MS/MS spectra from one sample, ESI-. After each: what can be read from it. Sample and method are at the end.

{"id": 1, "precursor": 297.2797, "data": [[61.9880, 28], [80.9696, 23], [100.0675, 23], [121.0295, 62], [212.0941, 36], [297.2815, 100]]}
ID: Best ion formula, uncertain: C19H37O2-. The spectrum may be mixed. Observed at 1520 s. Collision energy 30.

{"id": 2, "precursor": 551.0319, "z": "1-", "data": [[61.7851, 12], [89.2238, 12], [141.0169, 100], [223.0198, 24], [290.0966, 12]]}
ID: Likely salt cluster ion: C14H21O14Na6-. This scan alone may not settle the call. Observed at 1520 s. Collision energy 30.

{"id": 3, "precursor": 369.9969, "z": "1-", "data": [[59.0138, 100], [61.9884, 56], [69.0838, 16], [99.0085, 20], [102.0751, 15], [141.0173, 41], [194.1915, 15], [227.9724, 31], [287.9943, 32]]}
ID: Likely magnesium adduct ion: MgC16H9NO6Cl-. The spectrum may be mixed. Observed at 1519 s. Collision energy 30.

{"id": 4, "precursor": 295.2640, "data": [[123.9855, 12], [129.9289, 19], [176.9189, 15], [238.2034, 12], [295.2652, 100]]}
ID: Best ion formula, uncertain: C19H35O2-. The spectrum may be mixed. Observed at 1520 s. Collision energy 30.

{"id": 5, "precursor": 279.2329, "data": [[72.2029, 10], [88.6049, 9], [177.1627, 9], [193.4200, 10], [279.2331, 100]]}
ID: The ion is C18H31O2-. This scan alone may not settle the call. Observed at 1524 s. Collision energy 30.

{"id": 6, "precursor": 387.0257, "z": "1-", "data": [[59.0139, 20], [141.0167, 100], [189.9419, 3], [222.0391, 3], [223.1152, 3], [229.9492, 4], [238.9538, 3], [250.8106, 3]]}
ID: Likely salt cluster ion: C10H15O10Na4-. Observed at 1519 s. Collision energy 30.

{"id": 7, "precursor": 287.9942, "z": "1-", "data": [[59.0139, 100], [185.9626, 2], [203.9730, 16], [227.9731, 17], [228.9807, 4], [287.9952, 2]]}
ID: Mass differences fit C2H4O2 to 227.9731. Formula candidates: C8H8N3O5P2- (score 0.68, explains 100%). Top candidate: [M-H]- of C8H9N3O5P2. Under C8H8N3O5P2-: fragment formulas: 227.9731 C6H4N3O3P2-, 203.9730 C4H4N3O3P2-, 59.0139 C2H3O2-. Observed at 1523 s. Collision energy 30.

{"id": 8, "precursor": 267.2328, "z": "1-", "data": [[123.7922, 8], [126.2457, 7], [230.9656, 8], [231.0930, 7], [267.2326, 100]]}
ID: Best ion formula, uncertain: C17H31O2-. This scan alone may not settle the call. Observed at 1525 s. Collision energy 30.

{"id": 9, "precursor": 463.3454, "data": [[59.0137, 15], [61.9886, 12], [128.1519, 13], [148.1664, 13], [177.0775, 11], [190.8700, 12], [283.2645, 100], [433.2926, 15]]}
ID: Formula candidates: C25H51O5S- (score 0.20, explains 39%); C27H48N2O2P- (score 0.09, explains 39%). Observed at 1521 s. Collision energy 30.

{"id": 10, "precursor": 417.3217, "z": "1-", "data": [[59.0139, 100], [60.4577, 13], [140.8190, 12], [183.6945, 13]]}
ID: The ion is C23H45O6-. This scan alone may not settle the call. Observed at 1519 s. Collision energy 30.
Peak formulas, by exact mass: 59.0139: C2H3O2-

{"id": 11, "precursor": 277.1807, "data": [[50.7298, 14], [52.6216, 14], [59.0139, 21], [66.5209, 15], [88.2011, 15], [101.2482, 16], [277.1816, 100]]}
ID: Best ion formula, uncertain: C17H25O3-. This scan alone may not settle the call. Observed at 1519 s. Collision energy 30.

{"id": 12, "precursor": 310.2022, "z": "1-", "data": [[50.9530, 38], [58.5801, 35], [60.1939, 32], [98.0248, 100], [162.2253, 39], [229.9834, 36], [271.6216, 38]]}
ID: Best ion formula, uncertain: C17H28NO4-. Some main peaks are unassigned, so the spectrum may be mixed. Observed at 1520 s. Collision energy 30.

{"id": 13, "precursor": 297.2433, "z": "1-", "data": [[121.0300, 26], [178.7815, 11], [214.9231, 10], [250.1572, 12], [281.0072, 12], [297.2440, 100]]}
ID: The ion is C18H33O3-. This scan alone may not settle the call. The spectrum may be mixed. Observed at 1524 s. Collision energy 30.

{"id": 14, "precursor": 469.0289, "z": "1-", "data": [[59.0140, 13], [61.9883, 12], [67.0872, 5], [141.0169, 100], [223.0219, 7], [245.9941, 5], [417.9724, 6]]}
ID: Likely salt cluster ion: C12H18O12Na5-. Observed at 1524 s. Collision energy 30.

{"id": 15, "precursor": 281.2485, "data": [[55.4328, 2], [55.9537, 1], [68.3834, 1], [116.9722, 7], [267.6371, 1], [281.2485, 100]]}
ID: Best ion formula, uncertain: C18H33O2-. This scan alone may not settle the call. Observed at 1524 s. Collision energy 30.

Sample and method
MS platform: Thermo Orbitrap ID-X Tribrid
Run details: method: negative mode lipidomics, C18; run type: pooled QC; chromatography: Reversed phase; Thermo Accucore Vanquish C18+ UHPLC (100 x 2.1mm, 1.5um); material: Worms
Title: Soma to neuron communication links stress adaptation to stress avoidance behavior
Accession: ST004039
